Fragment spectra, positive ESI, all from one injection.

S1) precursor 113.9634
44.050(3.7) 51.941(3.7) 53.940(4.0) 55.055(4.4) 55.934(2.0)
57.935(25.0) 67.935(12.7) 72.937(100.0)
Reads as inorganic or metal-containing ion.

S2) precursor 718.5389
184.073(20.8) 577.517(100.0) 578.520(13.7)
Composition C39H77NO8P+; not identified further.

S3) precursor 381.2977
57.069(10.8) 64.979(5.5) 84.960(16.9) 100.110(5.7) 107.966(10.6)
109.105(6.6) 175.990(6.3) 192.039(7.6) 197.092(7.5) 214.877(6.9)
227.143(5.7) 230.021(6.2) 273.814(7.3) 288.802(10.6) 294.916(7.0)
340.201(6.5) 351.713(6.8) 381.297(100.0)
No confident match or formula.

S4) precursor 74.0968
44.050(22.8)[C2H6N+ (C2H6 lost)] 46.065(100.0)[C2H8N+ (C2H4 lost)] 74.096(16.9)[C4H12N+ precursor]
Composition C4H12N+; not identified further. Class: Organonitrogen compounds. Possibly formed in the source.

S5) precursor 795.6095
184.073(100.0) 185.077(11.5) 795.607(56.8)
Probably PC O-38:5, C46H84NO7P, as [M+H]+. What was isolated is the M+1 isotope of that ion.

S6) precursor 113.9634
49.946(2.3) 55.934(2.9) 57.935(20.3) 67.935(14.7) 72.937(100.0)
Reads as inorganic or metal-containing ion.

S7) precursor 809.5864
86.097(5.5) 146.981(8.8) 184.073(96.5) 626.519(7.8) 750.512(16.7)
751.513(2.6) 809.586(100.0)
Best ion formula, uncertain: C44H84NNaO8P+. Class: Glycerophospholipids. What was isolated is the M+1 isotope of that ion.

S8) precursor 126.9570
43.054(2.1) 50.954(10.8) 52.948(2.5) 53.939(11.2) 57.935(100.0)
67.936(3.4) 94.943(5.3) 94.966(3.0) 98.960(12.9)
Reads as inorganic or metal-containing ion.

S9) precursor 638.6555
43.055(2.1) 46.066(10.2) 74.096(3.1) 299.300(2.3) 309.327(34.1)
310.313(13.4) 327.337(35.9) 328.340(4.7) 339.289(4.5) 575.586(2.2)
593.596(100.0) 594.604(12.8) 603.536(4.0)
Mass differences fit C2H7N to 593.596. Ranked ion formulas (unconfirmed): C40H84N3O2+, score 0.17.

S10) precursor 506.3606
43.056(2.0) 45.033(1.4)[C2H5O+] 57.070(2.3)[C4H9+] 71.072(0.8) 86.097(19.7)[C5H12N+]
97.101(3.5)[C7H13+] 105.067(1.7) 119.084(1.3) 123.115(0.7) 124.999(0.8)
151.011(1.5) 163.015(3.4)[C5H8O4P+] 166.063(2.1)[C5H13NO3P+] 244.030(1.4) 281.891(2.4)
435.161(1.2) 447.286(7.0)[C23H44O6P+ (C3H9N lost)] 506.361(100.0)[C26H53NO6P+ precursor]
Likely formula C26H52NO6P ([M+H]+, ion C26H53NO6P+). Class: Glycerophospholipids.

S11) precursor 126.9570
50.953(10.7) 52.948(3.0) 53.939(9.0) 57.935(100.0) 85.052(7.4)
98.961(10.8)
Reads as inorganic or metal-containing ion.

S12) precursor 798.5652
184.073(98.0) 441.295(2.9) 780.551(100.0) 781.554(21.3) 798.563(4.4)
Composition C44H81NO9P+; not identified further.

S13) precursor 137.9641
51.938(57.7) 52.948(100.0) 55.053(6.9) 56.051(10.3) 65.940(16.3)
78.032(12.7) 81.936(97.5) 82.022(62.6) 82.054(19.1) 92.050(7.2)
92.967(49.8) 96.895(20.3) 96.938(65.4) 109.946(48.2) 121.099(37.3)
Reads as inorganic or metal-containing ion.

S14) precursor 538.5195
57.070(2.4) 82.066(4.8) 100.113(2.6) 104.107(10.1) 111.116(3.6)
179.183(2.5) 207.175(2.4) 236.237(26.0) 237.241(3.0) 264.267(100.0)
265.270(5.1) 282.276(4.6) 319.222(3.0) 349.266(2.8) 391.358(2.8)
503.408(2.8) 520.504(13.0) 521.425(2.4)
Composition C34H68NO3+; not identified further.

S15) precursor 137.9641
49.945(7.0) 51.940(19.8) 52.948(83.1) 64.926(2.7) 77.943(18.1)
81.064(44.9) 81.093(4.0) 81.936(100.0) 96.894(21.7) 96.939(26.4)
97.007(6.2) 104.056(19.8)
Reads as inorganic or metal-containing ion.

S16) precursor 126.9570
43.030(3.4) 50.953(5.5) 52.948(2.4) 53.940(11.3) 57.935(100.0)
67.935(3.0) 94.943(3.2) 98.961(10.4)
Reads as inorganic or metal-containing ion.

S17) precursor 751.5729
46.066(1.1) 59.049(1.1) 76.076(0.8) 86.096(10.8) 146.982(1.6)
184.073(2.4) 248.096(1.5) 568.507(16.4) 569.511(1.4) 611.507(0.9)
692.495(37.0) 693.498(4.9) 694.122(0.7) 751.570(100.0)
Composition C41H81N2NaO6P+; not identified further.

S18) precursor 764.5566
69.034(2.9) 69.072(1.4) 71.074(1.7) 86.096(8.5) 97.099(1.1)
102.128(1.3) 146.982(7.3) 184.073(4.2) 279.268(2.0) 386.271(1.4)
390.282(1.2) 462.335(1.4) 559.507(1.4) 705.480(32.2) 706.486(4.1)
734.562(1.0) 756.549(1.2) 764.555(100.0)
Best ion formula, uncertain: C42H80NNaO7P+.

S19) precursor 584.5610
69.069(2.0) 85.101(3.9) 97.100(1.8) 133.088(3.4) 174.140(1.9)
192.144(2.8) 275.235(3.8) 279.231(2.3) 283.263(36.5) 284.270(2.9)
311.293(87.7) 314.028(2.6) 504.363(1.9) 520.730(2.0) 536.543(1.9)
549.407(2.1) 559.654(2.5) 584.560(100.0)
Composition C36H74NO4+; not identified further.

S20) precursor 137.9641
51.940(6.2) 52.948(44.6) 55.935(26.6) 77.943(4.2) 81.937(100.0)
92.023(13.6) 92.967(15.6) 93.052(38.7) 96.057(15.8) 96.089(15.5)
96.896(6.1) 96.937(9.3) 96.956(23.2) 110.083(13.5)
Reads as inorganic or metal-containing ion.

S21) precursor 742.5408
184.073(27.2)[C5H15NO4P+] 601.518(100.0)[C39H69O4+] 602.520(11.7)
Best ion formula, uncertain: C41H77NO8P+. Class: Glycerophospholipids.

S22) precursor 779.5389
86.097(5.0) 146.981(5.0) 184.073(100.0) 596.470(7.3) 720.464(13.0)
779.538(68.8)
Mass differences fit C3H9N to 720.464. Low-mass fragments fit 86.097 C5H12N+.

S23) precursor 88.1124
41.039(29.1)[C3H5+ (C2H9N lost)] 43.055(47.5)[C3H7+ (C2H7N lost)] 43.965(2.2) 44.050(6.8)[C2H6N+ (C3H8 lost)] 46.036(2.1)
46.065(100.0)[C2H8N+ (C3H6 lost)] 55.054(2.5) 55.935(6.2) 55.957(2.5) 58.064(2.3)
59.930(5.9) 60.082(6.0)[C3H10N+ (C2H4 lost)]
Likely formula C5H13N ([M+H]+, ion C5H14N+). Class: Organonitrogen compounds.
Possible structures for C5H13N [M+H]+ (probability): N-ethylpropan-1-amine, CCCNCC, p=0.16 | N,N-dimethylpropan-1-amine, CCCN(C)C, p=0.08 | N-ethylpropan-2-amine, CCNC(C)C, p=0.04 | methanidyl-methyl-propan-2-ylazanium, [CH2-][NH+](C)C(C)C, p=0.03 | none of these, p=0.69

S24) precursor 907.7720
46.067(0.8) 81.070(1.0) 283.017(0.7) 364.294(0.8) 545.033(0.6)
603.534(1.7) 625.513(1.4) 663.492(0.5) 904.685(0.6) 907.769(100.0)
Best ion formula, uncertain: C57H104NaO6+.

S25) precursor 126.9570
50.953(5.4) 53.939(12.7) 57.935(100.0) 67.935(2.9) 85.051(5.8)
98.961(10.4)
Reads as inorganic or metal-containing ion.

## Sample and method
Species: Homo sapiens
MS platform: 6545 Q-TOF LC/MS
Dose: 05 uL injection
Study: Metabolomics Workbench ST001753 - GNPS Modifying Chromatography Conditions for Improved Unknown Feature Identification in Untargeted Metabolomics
